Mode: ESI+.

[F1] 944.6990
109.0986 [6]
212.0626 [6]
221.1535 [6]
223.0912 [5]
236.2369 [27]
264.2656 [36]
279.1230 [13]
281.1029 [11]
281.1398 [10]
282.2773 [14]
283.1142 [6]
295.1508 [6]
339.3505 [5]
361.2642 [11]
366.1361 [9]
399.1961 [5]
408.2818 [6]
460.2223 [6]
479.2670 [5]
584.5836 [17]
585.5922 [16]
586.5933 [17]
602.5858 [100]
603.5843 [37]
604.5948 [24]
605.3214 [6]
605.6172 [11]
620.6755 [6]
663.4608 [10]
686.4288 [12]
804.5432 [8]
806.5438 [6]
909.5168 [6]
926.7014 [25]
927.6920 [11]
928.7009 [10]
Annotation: Likely the lipid Hex2Cer 40:2;O2 (C52H97NO13, [M+H]+). Eluted at 9.3 min.

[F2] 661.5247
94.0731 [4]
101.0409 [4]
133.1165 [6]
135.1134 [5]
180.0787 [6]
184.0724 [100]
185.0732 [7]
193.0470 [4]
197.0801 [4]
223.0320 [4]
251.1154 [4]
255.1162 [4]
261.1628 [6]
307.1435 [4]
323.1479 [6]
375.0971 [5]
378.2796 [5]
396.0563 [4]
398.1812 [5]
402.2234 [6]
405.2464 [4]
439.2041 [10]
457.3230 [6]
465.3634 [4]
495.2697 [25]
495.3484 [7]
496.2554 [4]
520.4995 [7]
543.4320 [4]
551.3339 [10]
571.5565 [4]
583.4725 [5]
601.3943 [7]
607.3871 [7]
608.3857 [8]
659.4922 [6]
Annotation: Tentative composition C36H74N2O6P+. Confidence 0.75. Eluted at 9.6 min.
Peak formulas, by exact mass: 261.1628: C20H21+; 251.1154: C9H20N2O4P+; 184.0724: C5H15NO4P+; 180.0787: C6H15NO3P+

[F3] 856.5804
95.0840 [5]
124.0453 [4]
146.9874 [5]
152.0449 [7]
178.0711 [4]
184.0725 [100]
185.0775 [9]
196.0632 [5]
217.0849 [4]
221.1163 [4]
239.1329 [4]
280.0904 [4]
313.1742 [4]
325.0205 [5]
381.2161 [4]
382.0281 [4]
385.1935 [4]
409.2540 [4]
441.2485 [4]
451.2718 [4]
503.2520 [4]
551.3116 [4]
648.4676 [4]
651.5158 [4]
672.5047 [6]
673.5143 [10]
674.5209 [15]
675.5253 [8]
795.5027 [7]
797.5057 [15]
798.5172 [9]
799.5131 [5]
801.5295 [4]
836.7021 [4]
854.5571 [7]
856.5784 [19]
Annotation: A weak lead: PC 42:8;O, C50H84NO9P, [M+H-H2O]+. Confidence 0.58. Eluted at 9.6 min.
Peak formulas, by exact mass: 856.5784: C50H83NO8P+ precursor; 673.5143: C38H74O7P+; 551.3116: C30H48O7P+; 221.1163: C13H17O3+; 184.0725: C5H15NO4P+

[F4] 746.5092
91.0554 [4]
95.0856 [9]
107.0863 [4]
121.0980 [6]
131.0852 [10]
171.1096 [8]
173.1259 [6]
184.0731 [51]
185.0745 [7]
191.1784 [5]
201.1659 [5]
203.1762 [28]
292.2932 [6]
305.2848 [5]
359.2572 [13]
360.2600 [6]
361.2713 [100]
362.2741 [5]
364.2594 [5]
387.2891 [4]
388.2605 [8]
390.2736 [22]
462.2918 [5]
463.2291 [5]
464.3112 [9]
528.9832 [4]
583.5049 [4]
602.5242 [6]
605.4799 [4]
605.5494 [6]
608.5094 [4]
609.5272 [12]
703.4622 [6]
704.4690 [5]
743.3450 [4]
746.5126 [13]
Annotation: Tentative composition C43H73NO7P+. Eluted at 10.3 min.

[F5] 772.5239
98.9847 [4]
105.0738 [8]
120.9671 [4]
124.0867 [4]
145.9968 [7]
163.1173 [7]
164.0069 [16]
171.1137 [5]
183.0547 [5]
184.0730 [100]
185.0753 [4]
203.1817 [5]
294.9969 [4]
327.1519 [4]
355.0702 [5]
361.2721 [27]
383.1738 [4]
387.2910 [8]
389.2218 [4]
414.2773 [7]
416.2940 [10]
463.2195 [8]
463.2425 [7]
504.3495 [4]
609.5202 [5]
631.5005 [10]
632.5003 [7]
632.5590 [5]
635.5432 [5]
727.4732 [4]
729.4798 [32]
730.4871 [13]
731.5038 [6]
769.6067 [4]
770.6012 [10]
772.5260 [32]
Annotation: Tentative composition C45H75NO7P+. A better scan would help confirm this. Confidence 0.73. Eluted at 10.5 min.
Peak formulas, by exact mass: 772.5260: C45H75NO7P+ precursor; 609.5202: C41H69O3+; 416.2940: C29H38NO+; 414.2773: C29H36NO+; 361.2721: C23H37O3+; 184.0730: C5H15NO4P+; 98.9847: H4O4P+

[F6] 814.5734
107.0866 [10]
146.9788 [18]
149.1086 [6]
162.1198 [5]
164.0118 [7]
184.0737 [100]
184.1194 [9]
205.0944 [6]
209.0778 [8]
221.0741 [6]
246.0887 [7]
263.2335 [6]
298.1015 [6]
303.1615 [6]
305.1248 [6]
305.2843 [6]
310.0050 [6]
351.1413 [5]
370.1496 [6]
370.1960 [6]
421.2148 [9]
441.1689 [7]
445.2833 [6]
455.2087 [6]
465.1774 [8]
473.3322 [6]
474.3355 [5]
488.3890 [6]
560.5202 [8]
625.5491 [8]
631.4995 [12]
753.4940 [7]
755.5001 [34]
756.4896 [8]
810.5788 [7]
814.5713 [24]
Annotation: Tentative composition C48H81NO7P+. Confidence 0.58. Eluted at 10.7 min.
Peak formulas, by exact mass: 814.5713: C48H81NO7P+ precursor; 755.5001: C45H72O7P+; 488.3890: C34H50NO+; 474.3355: C32H44NO2+; 421.2148: C30H29O2+; 246.0887: C10H17NO4P+; 184.0737: C5H15NO4P+

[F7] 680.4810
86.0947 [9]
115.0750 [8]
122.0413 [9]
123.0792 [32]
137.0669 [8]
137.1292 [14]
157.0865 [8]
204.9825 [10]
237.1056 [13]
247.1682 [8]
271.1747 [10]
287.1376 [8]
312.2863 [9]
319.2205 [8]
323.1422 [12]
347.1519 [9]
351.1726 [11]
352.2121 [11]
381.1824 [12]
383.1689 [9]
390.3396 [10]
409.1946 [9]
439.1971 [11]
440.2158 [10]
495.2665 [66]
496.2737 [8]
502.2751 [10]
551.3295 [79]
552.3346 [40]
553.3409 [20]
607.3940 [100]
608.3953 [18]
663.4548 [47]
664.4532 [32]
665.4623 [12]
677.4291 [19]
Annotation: Precursor loses NH3 to 663.4548. By mass alone: 115.0750 C6H11O2+. Eluted at 10.7 min.

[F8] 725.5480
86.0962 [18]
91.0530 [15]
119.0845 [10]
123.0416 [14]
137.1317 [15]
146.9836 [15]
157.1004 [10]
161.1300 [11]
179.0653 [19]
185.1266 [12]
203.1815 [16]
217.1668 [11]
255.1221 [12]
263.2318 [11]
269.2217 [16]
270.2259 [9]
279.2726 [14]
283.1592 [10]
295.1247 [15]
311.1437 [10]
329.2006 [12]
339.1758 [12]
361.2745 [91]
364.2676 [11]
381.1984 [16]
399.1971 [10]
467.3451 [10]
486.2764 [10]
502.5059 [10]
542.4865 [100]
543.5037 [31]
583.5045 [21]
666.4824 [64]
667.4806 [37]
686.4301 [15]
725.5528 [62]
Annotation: By mass alone: 157.1004 C12H13+, 137.1317 C10H17+, 86.0962 C5H12N+. Possible markers: 86.0962 (leucine or isoleucine immonium). Eluted at 10.9 min.

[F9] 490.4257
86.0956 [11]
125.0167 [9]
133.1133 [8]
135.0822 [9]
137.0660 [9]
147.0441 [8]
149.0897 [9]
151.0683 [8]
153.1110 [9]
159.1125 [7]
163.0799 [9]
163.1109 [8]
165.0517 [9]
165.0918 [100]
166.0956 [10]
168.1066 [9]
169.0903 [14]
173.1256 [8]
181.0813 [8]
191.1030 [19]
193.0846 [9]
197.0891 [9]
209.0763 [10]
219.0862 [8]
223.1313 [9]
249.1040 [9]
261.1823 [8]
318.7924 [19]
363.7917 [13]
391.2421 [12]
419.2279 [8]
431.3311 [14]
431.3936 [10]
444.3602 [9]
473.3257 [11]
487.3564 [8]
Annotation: By mass alone: 163.1109 C11H15O+, 159.1125 C7H15N2O2+. Eluted at 11.2 min.

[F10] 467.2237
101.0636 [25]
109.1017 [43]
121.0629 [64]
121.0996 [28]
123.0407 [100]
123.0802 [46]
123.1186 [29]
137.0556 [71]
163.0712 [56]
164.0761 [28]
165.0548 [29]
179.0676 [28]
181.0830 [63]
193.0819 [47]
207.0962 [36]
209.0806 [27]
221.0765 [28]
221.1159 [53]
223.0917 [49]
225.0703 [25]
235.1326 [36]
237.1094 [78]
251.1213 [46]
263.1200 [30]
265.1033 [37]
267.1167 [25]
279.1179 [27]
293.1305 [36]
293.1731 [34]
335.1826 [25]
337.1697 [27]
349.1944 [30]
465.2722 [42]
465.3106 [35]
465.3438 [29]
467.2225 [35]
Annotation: Precursor loses C5H8O4 to 335.1826. By mass alone: 123.0802 C8H11O+. Eluted at 11.8 min.

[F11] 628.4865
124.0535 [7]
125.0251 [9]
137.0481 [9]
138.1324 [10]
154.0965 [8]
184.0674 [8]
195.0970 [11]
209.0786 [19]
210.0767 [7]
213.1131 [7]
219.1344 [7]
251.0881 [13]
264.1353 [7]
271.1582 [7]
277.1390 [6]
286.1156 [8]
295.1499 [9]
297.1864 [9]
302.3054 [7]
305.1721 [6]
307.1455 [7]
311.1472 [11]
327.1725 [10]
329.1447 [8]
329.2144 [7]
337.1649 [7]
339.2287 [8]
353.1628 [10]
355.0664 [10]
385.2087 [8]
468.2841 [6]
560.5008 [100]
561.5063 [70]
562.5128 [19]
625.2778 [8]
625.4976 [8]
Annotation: By mass alone: 154.0965 C7H12N3O+. Eluted at 12.7 min.

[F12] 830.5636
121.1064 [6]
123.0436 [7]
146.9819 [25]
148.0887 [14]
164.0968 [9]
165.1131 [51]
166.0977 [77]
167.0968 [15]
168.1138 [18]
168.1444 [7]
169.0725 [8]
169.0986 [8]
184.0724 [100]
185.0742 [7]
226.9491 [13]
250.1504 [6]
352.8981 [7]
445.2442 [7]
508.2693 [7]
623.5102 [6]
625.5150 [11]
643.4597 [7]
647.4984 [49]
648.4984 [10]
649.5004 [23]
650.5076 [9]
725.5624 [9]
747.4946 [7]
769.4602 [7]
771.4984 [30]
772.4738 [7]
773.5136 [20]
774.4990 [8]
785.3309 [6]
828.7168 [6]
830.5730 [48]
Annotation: Tentative composition C46H82NNaO8P+. Confidence 0.58. Eluted at 13.2 min.
Peak formulas, by exact mass: 830.5730: C46H82NNaO8P+ precursor; 747.4946: C43H72O8P+; 166.0977: C10H14O2+•; 146.9819: C2H5NaO4P+; 123.0436: C7H7O2+

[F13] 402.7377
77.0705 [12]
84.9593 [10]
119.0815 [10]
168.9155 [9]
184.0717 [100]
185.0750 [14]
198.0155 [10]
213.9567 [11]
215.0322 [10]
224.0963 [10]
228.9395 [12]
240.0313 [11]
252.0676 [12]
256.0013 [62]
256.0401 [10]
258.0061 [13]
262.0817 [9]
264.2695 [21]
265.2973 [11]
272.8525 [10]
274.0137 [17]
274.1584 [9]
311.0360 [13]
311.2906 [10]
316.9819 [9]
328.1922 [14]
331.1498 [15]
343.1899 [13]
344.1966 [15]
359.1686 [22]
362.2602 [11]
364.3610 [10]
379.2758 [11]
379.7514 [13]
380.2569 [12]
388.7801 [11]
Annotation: By mass alone: 119.0815 C4H11N2O2+, 77.0705 C2H9N2O+. Eluted at 13.4 min.

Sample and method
Sample origin: Homo sapiens
Mass spectrometer: maXis
Material: sputum
Extract: ethyl acetate and methanol
Method: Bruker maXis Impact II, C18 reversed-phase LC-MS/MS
Clinical group: cystic fibrosis
Title: Longitudinal CF Sputum Samples
